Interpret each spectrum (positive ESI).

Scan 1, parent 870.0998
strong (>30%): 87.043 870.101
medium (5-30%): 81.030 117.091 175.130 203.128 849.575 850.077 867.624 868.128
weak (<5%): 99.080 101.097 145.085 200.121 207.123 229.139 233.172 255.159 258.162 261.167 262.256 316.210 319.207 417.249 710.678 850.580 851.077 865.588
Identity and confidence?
Small ions: 145.085 C7H13O3+, 87.043 C4H7O2+. RT 9.3 min.

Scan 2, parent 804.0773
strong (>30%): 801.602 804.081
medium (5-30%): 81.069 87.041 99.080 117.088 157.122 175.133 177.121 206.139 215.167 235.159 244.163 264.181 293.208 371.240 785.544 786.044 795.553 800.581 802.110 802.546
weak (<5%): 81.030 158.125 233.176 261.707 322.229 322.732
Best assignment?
Small ions: 157.122 C9H17O2+, 99.080 C6H11O+, 81.069 C6H9+. RT 9.4 min.

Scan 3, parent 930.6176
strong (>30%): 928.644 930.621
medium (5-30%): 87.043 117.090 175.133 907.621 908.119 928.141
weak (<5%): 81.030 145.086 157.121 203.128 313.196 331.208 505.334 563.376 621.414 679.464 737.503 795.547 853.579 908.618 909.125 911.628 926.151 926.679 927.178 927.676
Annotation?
Small ions: 157.121 C9H17O2+, 145.086 C7H13O3+, 87.043 C4H7O2+. RT 9.6 min.

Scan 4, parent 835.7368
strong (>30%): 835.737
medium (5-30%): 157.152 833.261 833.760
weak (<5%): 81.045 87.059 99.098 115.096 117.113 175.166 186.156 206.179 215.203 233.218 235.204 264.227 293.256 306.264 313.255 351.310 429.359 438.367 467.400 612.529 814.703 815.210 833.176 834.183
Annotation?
Small ions: 117.113 C4H13N4+, 81.045 C4H5N2+. RT 9.6 min.

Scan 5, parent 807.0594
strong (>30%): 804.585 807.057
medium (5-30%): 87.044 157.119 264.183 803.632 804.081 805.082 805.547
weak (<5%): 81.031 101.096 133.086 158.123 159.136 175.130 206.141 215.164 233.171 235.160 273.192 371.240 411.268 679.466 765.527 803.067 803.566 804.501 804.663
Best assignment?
Small ions: 133.086 C6H13O3+, 101.096 C6H13O+, 87.044 C4H7O2+. RT 9.4 min.

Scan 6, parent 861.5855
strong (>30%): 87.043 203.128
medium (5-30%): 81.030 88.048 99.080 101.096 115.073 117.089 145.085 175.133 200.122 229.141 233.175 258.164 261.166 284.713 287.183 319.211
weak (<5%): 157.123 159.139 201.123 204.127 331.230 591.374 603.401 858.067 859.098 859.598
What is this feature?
Small ions: 145.085 C7H13O3+, 101.096 C6H13O+, 99.080 C6H11O+, 87.043 C4H7O2+. RT 9.4 min.

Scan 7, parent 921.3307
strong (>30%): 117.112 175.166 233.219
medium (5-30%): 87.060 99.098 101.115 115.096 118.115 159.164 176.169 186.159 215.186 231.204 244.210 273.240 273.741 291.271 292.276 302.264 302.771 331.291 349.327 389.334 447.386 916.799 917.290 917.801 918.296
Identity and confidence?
Small ions: 117.112 C4H13N4+. RT 9.5 min.

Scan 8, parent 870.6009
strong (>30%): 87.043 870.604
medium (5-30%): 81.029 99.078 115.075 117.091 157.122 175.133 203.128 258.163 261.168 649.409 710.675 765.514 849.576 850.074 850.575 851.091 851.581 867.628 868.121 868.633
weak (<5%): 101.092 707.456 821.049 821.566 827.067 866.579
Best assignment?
Small ions: 157.122 C9H17O2+, 117.091 C6H13O2+, 87.043 C4H7O2+. RT 9.4 min.

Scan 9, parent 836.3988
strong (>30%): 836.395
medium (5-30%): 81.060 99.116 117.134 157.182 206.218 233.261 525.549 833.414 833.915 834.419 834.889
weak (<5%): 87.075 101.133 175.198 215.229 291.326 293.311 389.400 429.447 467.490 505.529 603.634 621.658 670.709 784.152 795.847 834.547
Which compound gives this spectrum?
Small ions: 101.133 C7H17+, 99.116 C7H15+. RT 9.6 min.

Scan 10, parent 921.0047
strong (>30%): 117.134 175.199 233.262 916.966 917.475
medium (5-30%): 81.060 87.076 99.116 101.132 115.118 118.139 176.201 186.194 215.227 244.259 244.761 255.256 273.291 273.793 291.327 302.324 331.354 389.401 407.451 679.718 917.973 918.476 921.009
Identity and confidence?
Small ions: 101.132 C7H17+, 99.116 C7H15+. RT 9.5 min.

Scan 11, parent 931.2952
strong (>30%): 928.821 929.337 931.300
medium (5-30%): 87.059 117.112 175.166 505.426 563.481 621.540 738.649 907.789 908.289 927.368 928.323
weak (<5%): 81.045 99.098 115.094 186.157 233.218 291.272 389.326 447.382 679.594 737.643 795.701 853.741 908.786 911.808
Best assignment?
Small ions: 117.112 C4H13N4+, 81.045 C4H5N2+. RT 9.6 min.

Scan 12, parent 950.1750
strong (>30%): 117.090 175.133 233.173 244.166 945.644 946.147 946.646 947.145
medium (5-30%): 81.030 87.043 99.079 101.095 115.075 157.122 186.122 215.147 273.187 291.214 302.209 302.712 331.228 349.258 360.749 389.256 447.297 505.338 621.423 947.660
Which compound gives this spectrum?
Small ions: 157.122 C9H17O2+, 115.075 C6H11O2+, 87.043 C4H7O2+. RT 9.7 min.

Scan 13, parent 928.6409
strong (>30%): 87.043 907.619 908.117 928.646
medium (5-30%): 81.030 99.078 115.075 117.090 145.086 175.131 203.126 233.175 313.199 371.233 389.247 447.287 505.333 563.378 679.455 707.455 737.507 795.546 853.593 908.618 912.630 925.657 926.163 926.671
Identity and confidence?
Small ions: 145.086 C7H13O3+, 115.075 C6H11O2+. RT 9.6 min.

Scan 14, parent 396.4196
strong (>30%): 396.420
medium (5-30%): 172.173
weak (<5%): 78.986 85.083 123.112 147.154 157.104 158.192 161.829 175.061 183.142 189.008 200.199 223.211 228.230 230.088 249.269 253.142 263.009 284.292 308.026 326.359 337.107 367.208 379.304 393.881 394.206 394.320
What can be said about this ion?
Ion formula probably C26H54NO+. A better scan would help confirm this. RT 9.4 min.

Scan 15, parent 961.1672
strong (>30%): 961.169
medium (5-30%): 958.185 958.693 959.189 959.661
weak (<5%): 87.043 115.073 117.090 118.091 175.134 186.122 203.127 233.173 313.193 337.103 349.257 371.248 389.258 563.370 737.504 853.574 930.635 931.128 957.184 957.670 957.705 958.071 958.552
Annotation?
Small ions: 117.090 C6H13O2+, 87.043 C4H7O2+. RT 9.7 min.

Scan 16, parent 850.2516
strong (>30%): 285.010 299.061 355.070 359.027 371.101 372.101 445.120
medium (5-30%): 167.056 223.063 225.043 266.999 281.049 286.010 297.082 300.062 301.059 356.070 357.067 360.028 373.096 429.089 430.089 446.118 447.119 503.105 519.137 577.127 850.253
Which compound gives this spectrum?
Likely siloxane background ion. RT 9.4 min.

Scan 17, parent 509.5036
strong (>30%): 254.247 [C16H32NO+] 282.278 [C18H36NO+] 509.504 [C32H65N2O2+ (precursor)]
medium (5-30%): 226.215 [C14H28NO+] 253.262 [C16H33N2+] 255.252 271.274 [C16H35N2O+] 281.295 [C18H37N2+] 283.282 299.306 310.310 [C20H40NO+ loss of C12H25NO]
weak (<5%): 225.232 272.278 300.311
Best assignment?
Tentatively N-[2-(tetradecanoylamino)ethyl]hexadecanamide, CCCCCCCCCCCCCCCC(=O)NCCNC(=O)CCCCCCCCCCCCC or a related isomer (C32H64N2O2, [M+H]+). Class: Fatty Acyls. RT 9.7 min.
Structure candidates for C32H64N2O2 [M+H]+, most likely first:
- N-[2-(tetradecanoylamino)ethyl]hexadecanamide, CCCCCCCCCCCCCCCC(=O)NCCNC(=O)CCCCCCCCCCCCC, p=50%
- other, p=50%

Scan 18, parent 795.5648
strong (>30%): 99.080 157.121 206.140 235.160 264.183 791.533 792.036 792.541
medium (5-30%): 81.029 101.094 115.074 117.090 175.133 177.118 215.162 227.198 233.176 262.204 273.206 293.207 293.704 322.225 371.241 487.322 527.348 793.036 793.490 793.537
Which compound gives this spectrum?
Small ions: 117.090 C6H13O2+, 99.080 C6H11O+. RT 9.4 min.

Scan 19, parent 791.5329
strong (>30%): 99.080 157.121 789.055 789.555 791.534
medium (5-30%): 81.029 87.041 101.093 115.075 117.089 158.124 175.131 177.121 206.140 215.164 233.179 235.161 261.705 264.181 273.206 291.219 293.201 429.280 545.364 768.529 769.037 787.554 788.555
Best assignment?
Small ions: 157.121 C9H17O2+, 115.075 C6H11O2+. RT 9.4 min.

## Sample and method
Source: Homo sapiens
Acquired on: maXis
Material: feces
Dataset: Danone fermentation study
Tags: fecal, fermentation, fermented foods
